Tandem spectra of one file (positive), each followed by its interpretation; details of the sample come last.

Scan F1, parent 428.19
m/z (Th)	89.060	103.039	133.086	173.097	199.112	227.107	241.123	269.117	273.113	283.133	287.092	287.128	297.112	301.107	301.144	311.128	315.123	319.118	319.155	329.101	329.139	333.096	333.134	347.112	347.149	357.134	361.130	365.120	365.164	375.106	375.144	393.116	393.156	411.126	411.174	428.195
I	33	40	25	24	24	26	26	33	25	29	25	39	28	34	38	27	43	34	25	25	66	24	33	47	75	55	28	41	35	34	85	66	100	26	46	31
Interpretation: By mass alone: 133.086 C6H13O3+, 103.039 C4H7O3+, 89.060 C4H9O2+. No formula scored well. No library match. RT = 4.6 min

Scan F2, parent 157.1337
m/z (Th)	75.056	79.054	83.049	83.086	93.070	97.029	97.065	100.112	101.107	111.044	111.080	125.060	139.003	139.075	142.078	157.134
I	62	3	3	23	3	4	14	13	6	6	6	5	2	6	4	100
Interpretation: By mass alone: 111.080 C7H11O+, 101.107 C5H13N2+, 100.112 C6H14N+, 97.065 C6H9O+, 83.086 C6H11+, 75.056 C2H7N2O+. No formula scored well. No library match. RT = 4.6 min

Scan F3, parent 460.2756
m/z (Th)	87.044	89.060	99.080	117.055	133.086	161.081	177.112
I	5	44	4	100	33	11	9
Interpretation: By mass alone: 161.081 C7H13O4+, 133.086 C6H13O3+, 117.055 C5H9O3+, 89.060 C4H9O2+. No formula scored well. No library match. RT = 4.6 min

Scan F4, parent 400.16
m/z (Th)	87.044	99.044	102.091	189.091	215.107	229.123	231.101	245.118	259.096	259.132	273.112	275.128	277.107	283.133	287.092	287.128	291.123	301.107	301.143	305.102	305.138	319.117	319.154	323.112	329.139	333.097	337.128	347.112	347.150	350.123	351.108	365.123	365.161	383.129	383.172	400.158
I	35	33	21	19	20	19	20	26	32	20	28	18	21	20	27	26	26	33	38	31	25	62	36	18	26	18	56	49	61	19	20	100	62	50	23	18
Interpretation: By mass alone: 102.091 C5H12NO+, 99.044 C5H7O2+, 87.044 C4H7O2+. No formula scored well. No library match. RT = 4.6 min

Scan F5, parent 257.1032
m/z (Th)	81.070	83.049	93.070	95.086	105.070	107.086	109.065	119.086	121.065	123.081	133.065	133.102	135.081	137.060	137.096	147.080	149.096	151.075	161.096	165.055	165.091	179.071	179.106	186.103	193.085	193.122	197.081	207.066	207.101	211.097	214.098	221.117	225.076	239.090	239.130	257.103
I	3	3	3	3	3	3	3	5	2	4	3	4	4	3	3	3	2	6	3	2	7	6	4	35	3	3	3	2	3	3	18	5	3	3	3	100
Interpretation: By mass alone: 149.096 C10H13O+, 137.096 C9H13O+, 137.060 C8H9O2+, 135.081 C9H11O+, 123.081 C8H11O+, 121.065 C8H9O+, 119.086 C9H11+, 109.065 C7H9O+, 107.086 C8H11+, 105.070 C8H9+, 95.086 C7H11+, 93.070 C7H9+, 83.049 C5H7O+, 81.070 C6H9+. No formula scored well. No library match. RT = 4.5 min

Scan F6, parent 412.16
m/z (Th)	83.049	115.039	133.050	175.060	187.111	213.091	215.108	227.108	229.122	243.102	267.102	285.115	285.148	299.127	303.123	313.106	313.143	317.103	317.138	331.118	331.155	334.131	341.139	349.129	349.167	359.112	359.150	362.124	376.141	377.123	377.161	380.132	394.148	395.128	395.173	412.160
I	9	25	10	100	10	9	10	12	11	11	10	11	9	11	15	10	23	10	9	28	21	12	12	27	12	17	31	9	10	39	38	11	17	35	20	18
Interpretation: By mass alone: 115.039 C5H7O3+, 83.049 C5H7O+. No formula scored well. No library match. RT = 4.5 min

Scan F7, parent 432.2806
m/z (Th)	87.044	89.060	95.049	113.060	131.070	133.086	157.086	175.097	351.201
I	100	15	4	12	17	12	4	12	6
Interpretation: By mass alone: 133.086 C6H13O3+, 131.070 C6H11O3+, 113.060 C6H9O2+, 89.060 C4H9O2+, 87.044 C4H7O2+. No formula scored well. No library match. RT = 4.5 min

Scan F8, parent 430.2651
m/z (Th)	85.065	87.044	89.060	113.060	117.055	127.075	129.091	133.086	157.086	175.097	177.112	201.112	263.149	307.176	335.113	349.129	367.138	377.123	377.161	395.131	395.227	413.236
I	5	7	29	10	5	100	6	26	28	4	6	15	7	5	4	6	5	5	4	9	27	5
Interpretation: By mass alone: 157.086 C8H13O3+, 133.086 C6H13O3+, 129.091 C7H13O2+, 127.075 C7H11O2+, 117.055 C5H9O3+, 113.060 C6H9O2+, 89.060 C4H9O2+, 87.044 C4H7O2+, 85.065 C5H9O+. No formula scored well. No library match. RT = 4.5 min

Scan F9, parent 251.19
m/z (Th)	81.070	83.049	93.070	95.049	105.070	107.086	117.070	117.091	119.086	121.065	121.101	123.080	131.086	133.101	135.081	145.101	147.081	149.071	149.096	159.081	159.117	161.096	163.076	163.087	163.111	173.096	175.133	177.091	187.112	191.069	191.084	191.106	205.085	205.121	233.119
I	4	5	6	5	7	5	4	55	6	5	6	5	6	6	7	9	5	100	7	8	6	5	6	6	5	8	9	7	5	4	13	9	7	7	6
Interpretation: No formula scored well. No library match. RT = 4.5 min

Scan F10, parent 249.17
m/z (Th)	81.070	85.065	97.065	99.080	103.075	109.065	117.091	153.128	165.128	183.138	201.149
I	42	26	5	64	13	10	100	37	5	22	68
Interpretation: By mass alone: 117.091 C6H13O2+, 103.075 C5H11O2+, 99.080 C6H11O+, 85.065 C5H9O+. No formula scored well. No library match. RT = 4.6 min

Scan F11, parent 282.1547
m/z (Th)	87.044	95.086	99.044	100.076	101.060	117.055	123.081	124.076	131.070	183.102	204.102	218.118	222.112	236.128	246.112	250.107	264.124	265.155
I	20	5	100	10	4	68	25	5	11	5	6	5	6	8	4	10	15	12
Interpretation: By mass alone: 131.070 C6H11O3+, 117.055 C5H9O3+, 100.076 C5H10NO+, 87.044 C4H7O2+. No formula scored well. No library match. RT = 4.6 min

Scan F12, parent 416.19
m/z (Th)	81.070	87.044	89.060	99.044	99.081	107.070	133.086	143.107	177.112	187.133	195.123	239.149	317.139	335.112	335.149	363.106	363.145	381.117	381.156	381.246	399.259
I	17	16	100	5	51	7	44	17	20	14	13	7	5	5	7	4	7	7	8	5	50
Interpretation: By mass alone: 143.107 C8H15O2+, 133.086 C6H13O3+, 107.070 C4H11O3+, 99.081 C6H11O+, 89.060 C4H9O2+, 87.044 C4H7O2+, 81.070 C6H9+. No formula scored well. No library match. RT = 4.6 min

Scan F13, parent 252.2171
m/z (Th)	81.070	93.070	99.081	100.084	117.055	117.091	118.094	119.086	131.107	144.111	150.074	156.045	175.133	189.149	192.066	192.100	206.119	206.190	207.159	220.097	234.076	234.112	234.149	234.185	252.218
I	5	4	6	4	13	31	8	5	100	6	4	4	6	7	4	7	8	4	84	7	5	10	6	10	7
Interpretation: No formula scored well. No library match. RT = 4.5 min

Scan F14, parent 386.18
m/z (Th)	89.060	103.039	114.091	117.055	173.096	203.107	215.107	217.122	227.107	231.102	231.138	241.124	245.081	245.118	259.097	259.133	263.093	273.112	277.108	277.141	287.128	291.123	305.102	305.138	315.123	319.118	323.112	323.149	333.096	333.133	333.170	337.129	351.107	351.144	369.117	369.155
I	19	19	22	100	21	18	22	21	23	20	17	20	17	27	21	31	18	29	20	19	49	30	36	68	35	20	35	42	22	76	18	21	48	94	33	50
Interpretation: By mass alone: 117.055 C5H9O3+, 114.091 C6H12NO+, 103.039 C4H7O3+, 89.060 C4H9O2+. No formula scored well. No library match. RT = 4.5 min

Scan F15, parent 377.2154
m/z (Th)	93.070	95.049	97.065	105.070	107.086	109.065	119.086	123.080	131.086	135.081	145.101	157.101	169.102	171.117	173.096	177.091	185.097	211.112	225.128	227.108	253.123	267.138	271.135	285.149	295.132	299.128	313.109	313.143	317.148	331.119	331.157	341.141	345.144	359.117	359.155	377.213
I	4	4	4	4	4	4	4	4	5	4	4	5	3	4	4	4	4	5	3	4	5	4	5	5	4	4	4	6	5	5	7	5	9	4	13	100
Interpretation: By mass alone: 171.117 C13H15+, 169.102 C13H13+, 157.101 C12H13+, 145.101 C11H13+, 135.081 C9H11O+, 131.086 C10H11+, 123.080 C8H11O+, 119.086 C9H11+, 109.065 C7H9O+, 107.086 C8H11+, 105.070 C8H9+, 97.065 C6H9O+, 95.049 C6H7O+, 93.070 C7H9+. No formula scored well. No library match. RT = 4.5 min

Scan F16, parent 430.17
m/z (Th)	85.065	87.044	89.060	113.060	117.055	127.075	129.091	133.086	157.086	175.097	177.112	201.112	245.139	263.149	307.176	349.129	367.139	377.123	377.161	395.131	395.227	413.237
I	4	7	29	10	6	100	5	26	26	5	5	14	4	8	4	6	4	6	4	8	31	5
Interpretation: By mass alone: 157.086 C8H13O3+, 133.086 C6H13O3+, 129.091 C7H13O2+, 127.075 C7H11O2+, 117.055 C5H9O3+, 113.060 C6H9O2+, 89.060 C4H9O2+, 87.044 C4H7O2+. No formula scored well. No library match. RT = 4.5 min

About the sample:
Source given for the study: environmental samples
Mass spectrometer: Q Exactive
Material: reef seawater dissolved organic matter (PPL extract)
Extract: solid-phase extraction (PPL)
Setting: coral reef, Moorea
Study: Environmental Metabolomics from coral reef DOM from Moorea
